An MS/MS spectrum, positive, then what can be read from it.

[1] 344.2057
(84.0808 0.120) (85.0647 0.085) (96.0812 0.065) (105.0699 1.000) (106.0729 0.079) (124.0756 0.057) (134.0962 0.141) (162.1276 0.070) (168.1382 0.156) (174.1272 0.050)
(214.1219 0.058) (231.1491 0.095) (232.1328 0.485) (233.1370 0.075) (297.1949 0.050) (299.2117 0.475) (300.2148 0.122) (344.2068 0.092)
Low-mass fragments fit 174.1272 C12H16N+, 168.1382 C10H18NO+, 162.1276 C11H16N+, 134.0962 C9H12N+, 124.0756 C7H10NO+, 105.0699 C8H9+, 96.0812 C6H10N+, 85.0647 C5H9O+, 84.0808 C5H10N+. No confident formula. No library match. Retention 12.5 min.

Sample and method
Source: Pseudoalteromonas
Instrument: impact II
This injection: extract: fresh (wet) material; material: bacterial culture from coral isolate
